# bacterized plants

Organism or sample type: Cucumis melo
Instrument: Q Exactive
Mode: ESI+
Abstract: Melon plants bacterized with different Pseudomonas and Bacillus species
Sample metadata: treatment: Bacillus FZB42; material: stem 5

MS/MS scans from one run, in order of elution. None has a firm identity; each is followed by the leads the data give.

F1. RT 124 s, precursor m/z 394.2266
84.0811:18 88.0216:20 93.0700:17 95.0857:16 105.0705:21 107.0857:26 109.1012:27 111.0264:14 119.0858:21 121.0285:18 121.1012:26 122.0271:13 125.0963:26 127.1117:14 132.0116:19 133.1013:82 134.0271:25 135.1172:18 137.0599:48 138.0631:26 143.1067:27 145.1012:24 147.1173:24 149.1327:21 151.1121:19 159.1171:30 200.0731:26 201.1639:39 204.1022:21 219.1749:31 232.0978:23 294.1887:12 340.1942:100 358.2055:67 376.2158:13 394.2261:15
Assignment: Losses from the precursor: H2O to 376.2158, 2 H2O to 358.2055, 3 H2O to 340.1942. Tentative composition C18H36NO6S+.

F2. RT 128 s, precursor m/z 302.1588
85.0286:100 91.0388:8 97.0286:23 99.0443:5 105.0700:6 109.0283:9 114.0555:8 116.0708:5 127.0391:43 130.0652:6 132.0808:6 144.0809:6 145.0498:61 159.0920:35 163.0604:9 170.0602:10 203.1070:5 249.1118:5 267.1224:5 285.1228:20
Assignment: Likely Phenylethyl 2-Glucoside, OCC1OC(OCCc2ccccc2)C(O)C(O)C1O or a close isomer (C14H20O6, [M+NH4]+). Class: Organooxygen compounds.
Structure candidates for C14H20O6 [M+NH4]+, most likely first: 0.87 Phenylethyl 2-Glucoside, OCC1OC(OCCc2ccccc2)C(O)C(O)C1O; 0.13 other

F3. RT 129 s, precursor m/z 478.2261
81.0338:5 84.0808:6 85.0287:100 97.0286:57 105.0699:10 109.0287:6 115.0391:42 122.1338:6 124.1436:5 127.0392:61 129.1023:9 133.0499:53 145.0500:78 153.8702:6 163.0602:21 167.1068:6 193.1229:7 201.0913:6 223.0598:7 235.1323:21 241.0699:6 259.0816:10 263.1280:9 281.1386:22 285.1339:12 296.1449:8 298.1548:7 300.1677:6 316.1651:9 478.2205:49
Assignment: Tentative composition C19H37NNaO11+. This ion alone may not settle the call.

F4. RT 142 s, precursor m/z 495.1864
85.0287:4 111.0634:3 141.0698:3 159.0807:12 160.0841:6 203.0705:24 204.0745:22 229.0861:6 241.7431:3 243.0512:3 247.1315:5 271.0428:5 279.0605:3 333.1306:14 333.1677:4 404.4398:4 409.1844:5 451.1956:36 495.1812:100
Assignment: Losses from the precursor: CO2 to 451.1956, C3H2O3 to 409.1844. Fragments with one fitting formula: 141.0698 C11H9+, 85.0287 C4H5O2+. Ranked ion formulas (unconfirmed): C23H28N4NaO7+ (score 0.09, explains 89%). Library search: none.

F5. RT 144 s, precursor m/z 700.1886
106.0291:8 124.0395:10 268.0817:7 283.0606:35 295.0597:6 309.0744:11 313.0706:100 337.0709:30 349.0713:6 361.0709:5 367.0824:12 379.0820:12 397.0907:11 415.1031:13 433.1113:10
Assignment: Tentative composition C33H34NO16+.

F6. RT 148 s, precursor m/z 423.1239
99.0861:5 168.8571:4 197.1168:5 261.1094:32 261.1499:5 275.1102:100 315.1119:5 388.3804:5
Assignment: Formula: undetermined. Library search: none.

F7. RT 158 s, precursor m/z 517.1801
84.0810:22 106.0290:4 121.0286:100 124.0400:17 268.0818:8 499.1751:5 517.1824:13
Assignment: Fragments with one fitting formula: 124.0400 C6H6NO2+, 84.0810 C5H10N+. Commonly read as 84.0810 (lysine or pipecolate immonium), though other structures fit. Formula: undetermined. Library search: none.

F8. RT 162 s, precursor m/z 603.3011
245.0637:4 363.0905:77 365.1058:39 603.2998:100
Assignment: Ranked ion formulas (unconfirmed): C27H48NaO13+ (score 0.14, explains 83%). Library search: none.

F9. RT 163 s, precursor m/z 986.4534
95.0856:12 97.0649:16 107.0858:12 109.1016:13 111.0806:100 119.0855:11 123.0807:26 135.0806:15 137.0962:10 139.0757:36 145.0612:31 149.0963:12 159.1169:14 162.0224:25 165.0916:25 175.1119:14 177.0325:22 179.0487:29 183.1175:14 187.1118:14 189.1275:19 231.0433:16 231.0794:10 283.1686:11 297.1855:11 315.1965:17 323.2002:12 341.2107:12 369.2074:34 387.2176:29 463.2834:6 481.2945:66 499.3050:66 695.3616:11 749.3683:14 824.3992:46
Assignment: Losses from the precursor: C6H10O5 to 824.3992. Fragments with one fitting formula: 145.0612 C5H9N2O3+, 123.0807 C8H11O+, 111.0806 C7H11O+. Formula: undetermined. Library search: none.

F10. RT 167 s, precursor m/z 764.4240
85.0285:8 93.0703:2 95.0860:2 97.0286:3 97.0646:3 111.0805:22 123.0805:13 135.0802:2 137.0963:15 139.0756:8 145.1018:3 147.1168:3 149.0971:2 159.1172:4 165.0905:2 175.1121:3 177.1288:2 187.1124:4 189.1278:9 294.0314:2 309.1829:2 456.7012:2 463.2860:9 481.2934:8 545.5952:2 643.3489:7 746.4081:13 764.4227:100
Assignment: Fragments with one fitting formula: 137.0963 C9H13O+, 123.0805 C8H11O+, 111.0805 C7H11O+. Formula: undetermined. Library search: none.

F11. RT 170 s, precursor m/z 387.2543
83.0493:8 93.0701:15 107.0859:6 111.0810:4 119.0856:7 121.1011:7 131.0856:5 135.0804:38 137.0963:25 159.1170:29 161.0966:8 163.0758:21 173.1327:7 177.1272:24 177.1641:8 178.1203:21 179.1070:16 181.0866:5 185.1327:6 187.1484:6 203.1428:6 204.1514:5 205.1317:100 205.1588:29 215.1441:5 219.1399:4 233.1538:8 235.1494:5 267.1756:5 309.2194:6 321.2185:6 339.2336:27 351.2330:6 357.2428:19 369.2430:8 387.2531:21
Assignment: Losses from the precursor: CH2O to 357.2428. C24H35O4+; most likely C24H34O4 as [M+H]+. No structure assigned.

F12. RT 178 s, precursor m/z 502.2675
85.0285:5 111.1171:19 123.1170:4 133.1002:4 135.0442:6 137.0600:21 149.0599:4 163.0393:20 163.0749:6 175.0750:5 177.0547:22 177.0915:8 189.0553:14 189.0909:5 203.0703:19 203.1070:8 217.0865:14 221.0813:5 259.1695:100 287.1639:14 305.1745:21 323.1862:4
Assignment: Fragments with one fitting formula: 111.1171 C8H15+. Ranked ion formulas (unconfirmed): C24H40NO10+ (score 0.16, explains 95%). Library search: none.

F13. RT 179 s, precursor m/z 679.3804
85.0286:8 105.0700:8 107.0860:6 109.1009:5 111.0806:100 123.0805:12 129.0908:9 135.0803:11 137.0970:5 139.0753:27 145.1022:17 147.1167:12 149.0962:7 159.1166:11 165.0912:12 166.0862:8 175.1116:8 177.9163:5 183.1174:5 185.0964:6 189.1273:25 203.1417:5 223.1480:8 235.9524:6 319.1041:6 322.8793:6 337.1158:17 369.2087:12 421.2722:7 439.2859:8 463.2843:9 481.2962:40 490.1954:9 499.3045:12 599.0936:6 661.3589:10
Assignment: Fragments with one fitting formula: 147.1167 C11H15+, 123.0805 C8H11O+, 111.0806 C7H11O+. Formula: undetermined. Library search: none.

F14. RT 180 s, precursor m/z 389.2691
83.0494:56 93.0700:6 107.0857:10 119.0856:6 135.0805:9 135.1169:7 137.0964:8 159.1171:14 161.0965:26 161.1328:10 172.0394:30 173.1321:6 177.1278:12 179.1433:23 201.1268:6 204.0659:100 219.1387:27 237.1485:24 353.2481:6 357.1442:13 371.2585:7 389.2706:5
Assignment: The ion is C24H37O4+. A better scan would help confirm this.

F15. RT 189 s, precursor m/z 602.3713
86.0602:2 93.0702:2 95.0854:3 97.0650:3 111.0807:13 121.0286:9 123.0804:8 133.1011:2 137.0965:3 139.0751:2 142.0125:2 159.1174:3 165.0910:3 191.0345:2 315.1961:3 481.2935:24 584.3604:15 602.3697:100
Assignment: Losses from the precursor: H2O to 584.3604. Tentative composition C34H52NO8+. A better scan would help confirm this.

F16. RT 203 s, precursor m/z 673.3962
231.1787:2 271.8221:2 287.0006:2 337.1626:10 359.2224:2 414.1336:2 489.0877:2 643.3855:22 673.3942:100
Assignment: Losses from the precursor: CH2O to 643.3855. Tentative composition C36H58NaO10+. This ion alone may not settle the call.
